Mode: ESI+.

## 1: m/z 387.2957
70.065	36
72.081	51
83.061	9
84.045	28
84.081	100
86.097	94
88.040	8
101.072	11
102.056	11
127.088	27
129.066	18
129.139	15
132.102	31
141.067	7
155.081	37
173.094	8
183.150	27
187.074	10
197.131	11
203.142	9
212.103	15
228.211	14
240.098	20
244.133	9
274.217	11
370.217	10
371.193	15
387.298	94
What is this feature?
Assigned ions: 155.081 C7H11N2O2+, 132.102 C6H14NO2+, 86.097 C5H12N+, 84.081 C5H10N+, 72.081 C4H10N+, 70.065 C4H8N+. C19H39N4O4+; most likely C19H38N4O4 as [M+H]+. No structure assigned. Retention 0.9 min.

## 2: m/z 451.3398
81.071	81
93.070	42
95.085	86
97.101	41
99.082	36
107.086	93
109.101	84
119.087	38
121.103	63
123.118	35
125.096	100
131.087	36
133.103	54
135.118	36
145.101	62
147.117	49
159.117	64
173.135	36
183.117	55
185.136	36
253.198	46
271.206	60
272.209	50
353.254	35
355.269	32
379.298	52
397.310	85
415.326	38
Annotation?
Precursor loses 3 H2O to 397.310. Best ion formula, uncertain: C27H47O5+. This spectrum alone may not be enough to confirm it. Retention 4.1 min.

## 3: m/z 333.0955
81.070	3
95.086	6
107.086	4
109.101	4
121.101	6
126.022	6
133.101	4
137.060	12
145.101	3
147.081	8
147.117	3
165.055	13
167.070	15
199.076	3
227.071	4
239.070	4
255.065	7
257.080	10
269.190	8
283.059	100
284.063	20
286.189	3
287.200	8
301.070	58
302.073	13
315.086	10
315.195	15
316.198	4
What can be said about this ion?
Precursor loses CH4O to 301.070. Best ion formula, uncertain: C17H17O7+. This spectrum alone may not be enough to confirm it. Retention 4.2 min.

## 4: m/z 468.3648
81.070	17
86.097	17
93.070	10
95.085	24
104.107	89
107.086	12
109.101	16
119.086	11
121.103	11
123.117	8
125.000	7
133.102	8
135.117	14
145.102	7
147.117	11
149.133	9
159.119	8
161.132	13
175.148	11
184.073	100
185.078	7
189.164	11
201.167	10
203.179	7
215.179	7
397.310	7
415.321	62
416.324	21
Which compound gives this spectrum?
Small ions: 104.107 C5H14NO+, 95.085 C7H11+, 86.097 C5H12N+. Possible markers: 104.107 (choline). Retention 5.0 min.

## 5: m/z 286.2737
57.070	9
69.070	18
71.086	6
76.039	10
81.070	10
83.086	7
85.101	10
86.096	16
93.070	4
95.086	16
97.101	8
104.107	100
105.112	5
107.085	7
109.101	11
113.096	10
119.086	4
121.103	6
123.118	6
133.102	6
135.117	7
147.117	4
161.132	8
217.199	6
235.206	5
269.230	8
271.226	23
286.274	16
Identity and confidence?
Assigned ions: 113.096 C7H13O+, 109.101 C8H13+, 104.107 C5H14NO+, 95.086 C7H11+, 86.096 C5H12N+, 69.070 C5H9+. C17H36NO2+; most likely C17H35NO2 as [M+H]+. No structure assigned. Retention 5.3 min.
Candidates for C17H35NO2 [M+H]+, with the chance of each: N-[(2S)-1-hydroxy-3-methylbutan-2-yl]dodecanamide, CCCCCCCCCCCC(=O)NC(CO)C(C)C: 0.10; N-(5-hydroxypentyl)dodecanamide, CCCCCCCCCCCC(=O)NCCCCCO: 0.07; none of these: 0.83

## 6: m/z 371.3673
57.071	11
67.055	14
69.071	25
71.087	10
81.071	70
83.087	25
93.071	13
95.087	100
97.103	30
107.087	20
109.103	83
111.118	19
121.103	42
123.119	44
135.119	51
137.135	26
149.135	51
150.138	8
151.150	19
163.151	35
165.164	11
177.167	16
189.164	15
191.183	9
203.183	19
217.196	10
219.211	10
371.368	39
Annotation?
Small ions: 81.071 C6H9+, 69.071 C5H9+, 67.055 C5H7+. Retention 7.7 min.

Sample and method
Species: Mus musculus
Mass spectrometer: Q-Exactive
Preparation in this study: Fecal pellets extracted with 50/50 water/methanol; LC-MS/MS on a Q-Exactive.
This injection: extract: 50/50 water/methanol; latitude and longitude as deposited: 32.84 N, 117.26 W; material: feces; genotype: LDLR knockout; treatment: room air control; setting: On counter; medium: high-fat diet; dose: 8 weeks; cage: 4; time: collection 2
Title: Mouse Fecal Metabolites
Keywords: Mouse, Fecal, Feces
